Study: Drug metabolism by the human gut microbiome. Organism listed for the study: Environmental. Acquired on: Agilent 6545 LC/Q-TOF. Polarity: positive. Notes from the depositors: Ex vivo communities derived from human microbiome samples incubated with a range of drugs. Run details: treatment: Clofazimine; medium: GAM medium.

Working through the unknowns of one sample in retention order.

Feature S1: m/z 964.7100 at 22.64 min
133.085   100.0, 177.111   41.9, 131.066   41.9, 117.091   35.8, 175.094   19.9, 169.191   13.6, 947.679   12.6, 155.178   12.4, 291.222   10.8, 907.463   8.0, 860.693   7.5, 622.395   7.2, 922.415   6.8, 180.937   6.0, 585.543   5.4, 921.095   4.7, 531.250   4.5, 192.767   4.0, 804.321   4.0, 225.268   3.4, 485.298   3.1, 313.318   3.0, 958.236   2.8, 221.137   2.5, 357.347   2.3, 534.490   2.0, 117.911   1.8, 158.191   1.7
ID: By mass alone: 133.085 C6H13O3+, 117.091 C6H13O2+. Commonly read as 133.085 (polyethylene glycol unit), though other structures fit.

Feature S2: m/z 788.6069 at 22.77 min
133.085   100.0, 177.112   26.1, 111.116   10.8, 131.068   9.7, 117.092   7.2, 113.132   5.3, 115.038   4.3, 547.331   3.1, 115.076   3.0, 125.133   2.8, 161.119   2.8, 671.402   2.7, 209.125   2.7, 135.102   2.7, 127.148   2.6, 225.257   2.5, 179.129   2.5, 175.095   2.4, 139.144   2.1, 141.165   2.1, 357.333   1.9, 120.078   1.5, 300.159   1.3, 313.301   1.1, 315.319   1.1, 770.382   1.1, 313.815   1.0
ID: [M+NH4]+ of C40H82O13; a weak lead is CCCCCCCCCCCCCCCCOCCOCCOCCOCCOCCOCCOCCOCCOCCOCCOCCOCCO or something close to it. Likely class: Organooxygen compounds.
Possible structures for C40H82O13 [M+NH4]+ (probability): CCCCCCCCCCCCCCCCOCCOCCOCCOCCOCCOCCOCCOCCOCCOCCOCCOCCO, p=0.56; CCCCCCCCC(CCCCCC)COCCOCCOCCOCCOCCOCCOCCOCCOCCOCCOCCOCCO, p=0.04; not listed, p=0.40

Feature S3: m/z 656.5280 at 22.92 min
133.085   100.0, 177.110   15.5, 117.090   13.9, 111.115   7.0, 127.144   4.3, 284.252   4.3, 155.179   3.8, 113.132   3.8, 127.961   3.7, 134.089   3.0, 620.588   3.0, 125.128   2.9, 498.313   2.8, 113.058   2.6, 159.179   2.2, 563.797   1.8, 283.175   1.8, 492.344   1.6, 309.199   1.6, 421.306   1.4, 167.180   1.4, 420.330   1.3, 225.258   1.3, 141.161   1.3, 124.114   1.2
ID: Best ion formula, uncertain: C34H74NO10+. A better scan would help confirm this.
Possible structures for C34H70O10 [M+NH4]+ (probability): CCCCCCCCCCCCCCCCOCCOCCOCCOCCOCCOCCOCCOCCOCCO, p=0.10; not listed, p=0.90

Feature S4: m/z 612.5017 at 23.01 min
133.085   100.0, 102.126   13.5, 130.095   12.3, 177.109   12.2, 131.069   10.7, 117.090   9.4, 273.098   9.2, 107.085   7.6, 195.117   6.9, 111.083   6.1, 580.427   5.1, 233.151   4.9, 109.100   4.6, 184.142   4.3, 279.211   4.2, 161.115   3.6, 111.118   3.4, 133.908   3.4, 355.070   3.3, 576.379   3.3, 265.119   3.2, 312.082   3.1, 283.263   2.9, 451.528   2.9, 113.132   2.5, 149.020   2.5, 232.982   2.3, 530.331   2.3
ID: [M+NH4]+ of C32H66O9; a weak lead is CCCCCCCCCCCCCCCCOCCOCCOCCOCCOCCOCCOCCOCCO or something close to it.
Possible structures for C32H66O9 [M+NH4]+ (probability): CCCCCCCCCCCCCCCCOCCOCCOCCOCCOCCOCCOCCOCCO, p=0.51; not listed, p=0.49

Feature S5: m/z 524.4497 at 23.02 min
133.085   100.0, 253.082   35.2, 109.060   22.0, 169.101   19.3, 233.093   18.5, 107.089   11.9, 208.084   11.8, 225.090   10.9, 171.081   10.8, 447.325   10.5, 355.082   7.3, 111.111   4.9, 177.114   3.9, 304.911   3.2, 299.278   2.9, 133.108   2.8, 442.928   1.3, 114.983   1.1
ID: Best ion formula, uncertain: C28H62NO7+. The call may need more than this one scan.

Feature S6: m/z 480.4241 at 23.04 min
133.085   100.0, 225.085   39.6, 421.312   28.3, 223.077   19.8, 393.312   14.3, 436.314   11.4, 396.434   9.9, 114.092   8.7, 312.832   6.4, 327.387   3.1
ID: Best ion formula, uncertain: C26H58NO6+.

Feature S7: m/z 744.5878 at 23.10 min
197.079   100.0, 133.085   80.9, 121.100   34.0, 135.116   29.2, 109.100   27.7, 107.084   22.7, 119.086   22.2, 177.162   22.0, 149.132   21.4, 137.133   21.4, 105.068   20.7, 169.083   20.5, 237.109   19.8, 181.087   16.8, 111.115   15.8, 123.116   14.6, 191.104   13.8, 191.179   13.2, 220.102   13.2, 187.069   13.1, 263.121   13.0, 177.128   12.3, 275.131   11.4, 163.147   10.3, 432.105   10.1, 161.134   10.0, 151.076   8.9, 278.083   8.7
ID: Best ion formula, uncertain: C42H83NO7P+.

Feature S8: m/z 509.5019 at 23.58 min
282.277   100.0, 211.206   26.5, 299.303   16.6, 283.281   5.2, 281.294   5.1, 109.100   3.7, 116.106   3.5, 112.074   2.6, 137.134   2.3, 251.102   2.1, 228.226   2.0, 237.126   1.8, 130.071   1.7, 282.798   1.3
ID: Likely formula C32H64N2O2 ([M+H]+, ion C32H65N2O2+).

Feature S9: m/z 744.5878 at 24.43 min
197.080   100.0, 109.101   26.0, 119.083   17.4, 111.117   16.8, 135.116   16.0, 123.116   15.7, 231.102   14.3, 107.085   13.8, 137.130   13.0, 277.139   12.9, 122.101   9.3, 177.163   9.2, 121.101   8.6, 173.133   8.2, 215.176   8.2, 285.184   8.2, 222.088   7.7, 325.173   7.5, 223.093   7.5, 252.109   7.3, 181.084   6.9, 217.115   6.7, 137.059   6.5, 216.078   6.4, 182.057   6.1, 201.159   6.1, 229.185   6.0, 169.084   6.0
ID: Likely formula C42H79O7P ([M+NH4]+, ion C42H83NO7P+). Likely class: Glycerophospholipids.

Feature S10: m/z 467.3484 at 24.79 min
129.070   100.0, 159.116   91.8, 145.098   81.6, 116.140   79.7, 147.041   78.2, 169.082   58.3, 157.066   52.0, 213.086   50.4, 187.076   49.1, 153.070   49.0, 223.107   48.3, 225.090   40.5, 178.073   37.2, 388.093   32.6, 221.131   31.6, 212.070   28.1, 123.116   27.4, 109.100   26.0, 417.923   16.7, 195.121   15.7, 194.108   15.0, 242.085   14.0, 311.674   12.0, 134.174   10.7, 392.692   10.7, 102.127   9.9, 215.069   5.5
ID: Best ion formula, uncertain: C29H48NaO3+.

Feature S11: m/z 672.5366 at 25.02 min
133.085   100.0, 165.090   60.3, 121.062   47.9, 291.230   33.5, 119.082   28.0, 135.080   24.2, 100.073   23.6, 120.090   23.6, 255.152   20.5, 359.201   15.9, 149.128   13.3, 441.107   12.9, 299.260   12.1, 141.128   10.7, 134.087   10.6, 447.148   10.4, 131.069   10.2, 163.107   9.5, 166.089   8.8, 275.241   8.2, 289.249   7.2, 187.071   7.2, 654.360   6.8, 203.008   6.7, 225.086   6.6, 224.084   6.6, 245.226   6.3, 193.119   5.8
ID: By mass alone: 165.090 C10H13O2+, 163.107 C6H15N2O3+, 135.080 C9H11O+.
